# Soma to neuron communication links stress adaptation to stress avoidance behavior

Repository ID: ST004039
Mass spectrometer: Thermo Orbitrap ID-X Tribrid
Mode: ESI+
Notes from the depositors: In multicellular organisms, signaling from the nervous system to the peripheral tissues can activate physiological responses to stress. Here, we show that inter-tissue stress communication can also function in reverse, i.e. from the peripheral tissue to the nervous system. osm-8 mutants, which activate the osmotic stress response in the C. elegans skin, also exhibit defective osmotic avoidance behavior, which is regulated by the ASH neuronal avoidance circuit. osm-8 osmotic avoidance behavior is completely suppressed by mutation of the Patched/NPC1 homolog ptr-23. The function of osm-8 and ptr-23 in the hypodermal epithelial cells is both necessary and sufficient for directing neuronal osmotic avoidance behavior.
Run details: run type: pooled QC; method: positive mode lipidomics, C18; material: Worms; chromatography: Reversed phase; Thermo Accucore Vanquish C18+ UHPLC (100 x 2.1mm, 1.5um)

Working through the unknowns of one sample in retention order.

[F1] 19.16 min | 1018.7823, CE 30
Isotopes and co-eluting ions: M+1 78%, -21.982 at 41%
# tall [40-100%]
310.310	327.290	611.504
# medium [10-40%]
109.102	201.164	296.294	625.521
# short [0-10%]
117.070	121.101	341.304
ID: Ion C60H109NO9P+, likely [M+H]+ of C60H108NO9P; structure open. Likely class: Glycerophospholipids. Estimated probability 0.96.
Candidates for C60H108NO9P [M+H]+, with the chance of each: CCC=CCC=CCC=CCC=CCC=CCCCC(=O)OC(COC(=O)CCCCCCCCCCCCCCCC)COP(=O)(O)OCCNC(=O)CCCCCCCCCCCCCCCCC, p=0.27 | CCC=CCC=CCC=CCC=CCC=CCCCC(=O)OCC(COP(=O)(O)OCCNC(=O)CCCCCCCCCCCCCCCCC)OC(=O)CCCCCCCCCCCCCCCC, p=0.22 | other, p=0.51
Peak formulas, by exact mass: 109.102 C8H13+ | 117.070 C9H9+ | 121.101 C9H13+ | 296.294 C19H38NO+ | 310.310 C20H40NO+ | 327.290 C20H39O3+ | 341.304 C21H41O3+

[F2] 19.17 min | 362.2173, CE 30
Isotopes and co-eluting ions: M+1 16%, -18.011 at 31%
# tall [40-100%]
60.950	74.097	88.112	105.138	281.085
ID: Ion formula probably C17H32NO7+. A better scan would help confirm this. Much of the strong signal is not assigned to this ion.

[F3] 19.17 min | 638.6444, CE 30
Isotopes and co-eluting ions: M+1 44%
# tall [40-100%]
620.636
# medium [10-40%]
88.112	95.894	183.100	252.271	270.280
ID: Composition C41H84NO3+; not identified further. A better scan would help confirm this.

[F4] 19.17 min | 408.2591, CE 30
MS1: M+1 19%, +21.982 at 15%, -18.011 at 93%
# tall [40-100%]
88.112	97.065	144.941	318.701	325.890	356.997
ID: Ion formula probably C19H38NO8+. A better scan would help confirm this. Much of the strong signal is not assigned to this ion.

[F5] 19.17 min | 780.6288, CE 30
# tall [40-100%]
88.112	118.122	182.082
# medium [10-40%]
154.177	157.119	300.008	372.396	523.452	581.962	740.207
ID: By mass alone: 118.122 C6H16NO+, 88.112 C5H14N+. No confident formula. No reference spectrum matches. The spectrum may be mixed.

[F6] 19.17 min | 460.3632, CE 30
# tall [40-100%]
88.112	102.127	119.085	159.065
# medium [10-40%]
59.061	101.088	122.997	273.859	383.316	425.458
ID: Ion formula probably C25H50NO6+. Estimated probability 0.80. The spectrum may be mixed.
Peak formulas, by exact mass: 119.085 C9H11+ | 159.065 C7H11O4+

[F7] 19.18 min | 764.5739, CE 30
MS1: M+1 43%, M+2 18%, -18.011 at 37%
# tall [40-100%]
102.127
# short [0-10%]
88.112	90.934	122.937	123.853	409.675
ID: By mass alone: 102.127 C6H16N+, 88.112 C5H14N+. No confident formula. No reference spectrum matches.

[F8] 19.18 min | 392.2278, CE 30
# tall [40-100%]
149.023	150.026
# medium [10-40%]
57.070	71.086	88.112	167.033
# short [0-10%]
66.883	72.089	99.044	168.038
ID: Ion formula probably C18H34NO8+. This ion alone may not settle the call. Estimated probability 0.54. The spectrum may be mixed.
Peak formulas, by exact mass: 57.070 C4H9+ | 71.086 C5H11+ | 88.112 C5H14N+ | 149.023 C8H5O3+ | 167.033 C8H7O4+

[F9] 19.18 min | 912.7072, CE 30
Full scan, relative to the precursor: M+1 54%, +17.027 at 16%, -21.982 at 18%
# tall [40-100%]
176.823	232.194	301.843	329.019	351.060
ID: Ion formula probably C59H94NO6+. A better scan would help confirm this. Much of the strong signal is not assigned to this ion.

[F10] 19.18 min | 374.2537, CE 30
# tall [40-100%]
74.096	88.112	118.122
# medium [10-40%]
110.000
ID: Ion formula probably C19H36NO6+. A better scan would help confirm this. Estimated probability 0.87. The spectrum may be mixed.
Peak formulas, by exact mass: 74.096 C4H12N+ | 88.112 C5H14N+ | 118.122 C6H16NO+

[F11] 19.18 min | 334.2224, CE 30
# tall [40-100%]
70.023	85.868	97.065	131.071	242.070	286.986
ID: Ion formula probably C16H32NO6+. A better scan would help confirm this. Much of the strong signal is not assigned to this ion. The spectrum may be mixed.

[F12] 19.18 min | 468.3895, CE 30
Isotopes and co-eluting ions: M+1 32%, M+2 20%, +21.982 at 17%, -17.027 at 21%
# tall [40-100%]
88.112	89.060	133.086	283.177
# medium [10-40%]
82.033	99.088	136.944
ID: Ion formula probably C24H54NO7+. Likely class: Organooxygen compounds. Estimated probability 0.77.

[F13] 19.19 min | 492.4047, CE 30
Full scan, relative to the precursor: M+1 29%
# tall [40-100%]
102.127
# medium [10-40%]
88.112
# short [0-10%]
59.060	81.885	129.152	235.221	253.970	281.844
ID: Ion formula probably C30H54NO4+. Estimated probability 0.65.
Peak formulas, by exact mass: 88.112 C5H14N+ | 102.127 C6H16N+

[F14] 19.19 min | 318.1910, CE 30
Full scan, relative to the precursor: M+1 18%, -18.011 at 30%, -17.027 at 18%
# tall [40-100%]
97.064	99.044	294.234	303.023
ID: Ion formula probably C15H28NO6+. Estimated probability 0.72.
Peak formulas, by exact mass: 97.064 C6H9O+ | 99.044 C5H7O2+

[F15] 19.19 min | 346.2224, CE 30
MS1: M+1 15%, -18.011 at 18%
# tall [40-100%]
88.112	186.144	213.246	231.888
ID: Ion formula probably C17H32NO6+. A better scan would help confirm this.

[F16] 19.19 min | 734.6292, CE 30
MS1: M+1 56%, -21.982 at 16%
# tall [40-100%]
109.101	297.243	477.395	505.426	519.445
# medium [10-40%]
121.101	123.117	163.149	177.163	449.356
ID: Composition C45H84NO6+; not identified further. Likely class: Glycerolipids. Estimated probability 0.99.
Peak formulas, by exact mass: 109.101 C8H13+ | 121.101 C9H13+ | 123.117 C9H15+ | 163.149 C12H19+ | 177.163 C13H21+ | 297.243 C18H33O3+

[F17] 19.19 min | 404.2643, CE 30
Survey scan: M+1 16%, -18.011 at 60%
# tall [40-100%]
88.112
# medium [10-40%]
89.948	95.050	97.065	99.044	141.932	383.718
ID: Ion formula probably C20H38NO7+. A better scan would help confirm this. Estimated probability 0.81.
Peak formulas, by exact mass: 88.112 C5H14N+ | 95.050 C6H7O+ | 97.065 C6H9O+ | 99.044 C5H7O2+

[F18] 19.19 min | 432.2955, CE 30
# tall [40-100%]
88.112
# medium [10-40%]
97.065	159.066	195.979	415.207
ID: Ion formula probably C22H42NO7+. A better scan would help confirm this. Estimated probability 0.71. The spectrum may be mixed.
Peak formulas, by exact mass: 88.112 C5H14N+ | 97.065 C6H9O+ | 159.066 C7H11O4+

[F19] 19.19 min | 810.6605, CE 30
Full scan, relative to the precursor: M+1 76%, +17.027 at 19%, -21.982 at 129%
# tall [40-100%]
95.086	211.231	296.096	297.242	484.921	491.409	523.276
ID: Ion formula probably C51H88NO6+.
Peak formulas, by exact mass: 95.086 C7H11+ | 297.242 C18H33O3+ | 491.409 C31H55O4+

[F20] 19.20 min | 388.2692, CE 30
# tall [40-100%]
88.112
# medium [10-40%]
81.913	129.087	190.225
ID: Ion formula probably C20H38NO6+. A better scan would help confirm this. Estimated probability 0.82. The spectrum may be mixed.
Candidates for C20H34O6 [M+NH4]+, with the chance of each: TXB2, CCCCCC(O)C=CC1OC(O)CC(O)C1CC=CCCCC(=O)O, p=0.10 | other, p=0.90
Peak formulas, by exact mass: 88.112 C5H14N+

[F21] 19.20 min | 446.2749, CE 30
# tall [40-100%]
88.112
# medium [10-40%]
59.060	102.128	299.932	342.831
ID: By mass alone: 102.128 C6H16N+, 88.112 C5H14N+, 59.060 C2H7N2+. No confident formula. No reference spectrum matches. The spectrum may be mixed.

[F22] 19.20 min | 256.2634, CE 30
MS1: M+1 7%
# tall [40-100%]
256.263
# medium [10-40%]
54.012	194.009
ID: Ion formula probably C16H34NO+. Possibly formed in the source.

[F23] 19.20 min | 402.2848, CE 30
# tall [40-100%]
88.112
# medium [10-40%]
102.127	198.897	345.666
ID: Ion formula probably C21H40NO6+. A better scan would help confirm this. Estimated probability 0.88. The spectrum may be mixed.
Peak formulas, by exact mass: 88.112 C5H14N+ | 102.127 C6H16N+

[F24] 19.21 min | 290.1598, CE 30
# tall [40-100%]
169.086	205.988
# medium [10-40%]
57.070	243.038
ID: Ion formula probably C13H24NO6+. Estimated probability 0.65. The spectrum may be mixed.
Candidates, with the chance of each: diethyl 2-[(2S)-4-methyl-1-nitropentan-2-yl]propanedioate, CCOC(=O)C(C(=O)OCC)C(CC(C)C)C[N+](=O)[O-] as [M+H]+, p=0.09 | CC(C)(C)C(=O)OCC1OC(=O)C2C(O)C(O)C12C as [M+NH4]+, p=0.04 | other, p=0.87
Peak formulas, by exact mass: 57.070 C4H9+ | 169.086 C9H13O3+

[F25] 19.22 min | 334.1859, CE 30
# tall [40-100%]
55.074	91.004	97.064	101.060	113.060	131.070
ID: Composition C15H28NO7+; not identified further. A better scan would help confirm this. Estimated probability 0.90. The spectrum may be mixed.
Peak formulas, by exact mass: 97.064 C6H9O+ | 101.060 C5H9O2+ | 113.060 C6H9O2+ | 131.070 C6H11O3+

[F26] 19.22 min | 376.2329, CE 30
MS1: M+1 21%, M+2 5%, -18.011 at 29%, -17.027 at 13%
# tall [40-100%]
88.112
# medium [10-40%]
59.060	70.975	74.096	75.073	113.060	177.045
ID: Ion formula probably C18H34NO7+. A better scan would help confirm this. Estimated probability 0.85.
Peak formulas, by exact mass: 74.096 C4H12N+ | 88.112 C5H14N+ | 113.060 C6H9O2+

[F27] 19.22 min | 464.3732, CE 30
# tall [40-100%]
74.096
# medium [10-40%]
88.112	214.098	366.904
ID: Ion formula probably C28H50NO4+. Estimated probability 0.90. The spectrum may be mixed.
Peak formulas, by exact mass: 74.096 C4H12N+ | 88.112 C5H14N+ | 214.098 C14H14O2+•

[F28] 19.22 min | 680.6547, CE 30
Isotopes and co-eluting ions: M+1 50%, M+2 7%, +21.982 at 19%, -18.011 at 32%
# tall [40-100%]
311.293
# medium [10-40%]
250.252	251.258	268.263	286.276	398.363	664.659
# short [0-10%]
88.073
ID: Ion formula probably C43H86NO4+.

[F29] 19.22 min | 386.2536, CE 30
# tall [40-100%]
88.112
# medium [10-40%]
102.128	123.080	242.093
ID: Ion formula probably C20H36NO6+. Estimated probability 0.72. The spectrum may be mixed.
Peak formulas, by exact mass: 88.112 C5H14N+ | 102.128 C6H16N+ | 123.080 C8H11O+

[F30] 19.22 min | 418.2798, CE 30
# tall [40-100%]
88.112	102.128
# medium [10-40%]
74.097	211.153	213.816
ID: Ion formula probably C21H40NO7+. A better scan would help confirm this. Estimated probability 0.83. The spectrum may be mixed.
Peak formulas, by exact mass: 74.097 C4H12N+ | 88.112 C5H14N+ | 102.128 C6H16N+
